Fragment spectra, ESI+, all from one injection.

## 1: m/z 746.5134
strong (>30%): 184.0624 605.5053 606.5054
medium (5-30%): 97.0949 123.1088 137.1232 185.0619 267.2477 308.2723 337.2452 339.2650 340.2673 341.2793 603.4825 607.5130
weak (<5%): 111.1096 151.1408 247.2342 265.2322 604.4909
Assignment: Tentative composition C43H73NO7P+. Class: Glycerophospholipids. Estimated probability 0.76. Elutes at 16.2 min.
Peaks: 184.0624 = C8H10NO4+ | 185.0619 = C12H9O2+ | 339.2650 = C17H40O4P+ | 340.2673 = C23H34NO+ | 605.5053 = C38H70O3P+ | 607.5130 = C41H67O3+

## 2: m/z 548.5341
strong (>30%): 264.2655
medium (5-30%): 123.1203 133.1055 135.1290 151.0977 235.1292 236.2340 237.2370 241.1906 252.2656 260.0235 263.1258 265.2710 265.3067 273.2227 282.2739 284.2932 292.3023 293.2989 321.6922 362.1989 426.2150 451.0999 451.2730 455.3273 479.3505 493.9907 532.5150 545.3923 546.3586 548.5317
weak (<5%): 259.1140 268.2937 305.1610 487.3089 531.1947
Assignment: Tentative composition C36H70NO2+. This scan alone may not settle the call. Some main peaks are unassigned, so the spectrum may be mixed. Elutes at 13.3 min.

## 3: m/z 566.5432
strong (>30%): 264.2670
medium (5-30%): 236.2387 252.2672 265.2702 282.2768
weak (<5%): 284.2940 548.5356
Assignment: Ranked ion formulas (unconfirmed): C38H68N3+ (score 0.12, explains 49%). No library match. Elutes at 13.3 min.

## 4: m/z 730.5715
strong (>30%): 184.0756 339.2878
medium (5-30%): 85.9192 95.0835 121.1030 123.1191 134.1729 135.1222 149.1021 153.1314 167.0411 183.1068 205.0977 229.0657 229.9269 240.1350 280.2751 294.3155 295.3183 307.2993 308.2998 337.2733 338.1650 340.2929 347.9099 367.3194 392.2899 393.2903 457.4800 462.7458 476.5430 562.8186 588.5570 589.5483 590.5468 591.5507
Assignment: Tentative composition C41H81NO7P+. Class: Glycerophospholipids. Estimated probability 0.79. Elutes at 16.4 min.
Peaks: 121.1030 = C9H13+ | 123.1191 = C9H15+ | 205.0977 = C9H18O3P+ | 240.1350 = C9H23NO4P+ | 294.3155 = C20H40N+ | 307.2993 = C21H39O+ | 337.2733 = C21H37O3+ | 339.2878 = C21H39O3+ | 367.3194 = C23H43O3+ | 392.2899 = C20H43NO4P+ | 457.4800 = C33H61+ | 591.5507 = C35H76O4P+

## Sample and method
Organism or sample type: Homo sapiens
Instrument: maXis
Sample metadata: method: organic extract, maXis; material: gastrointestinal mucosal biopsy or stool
Data set: Human dataset
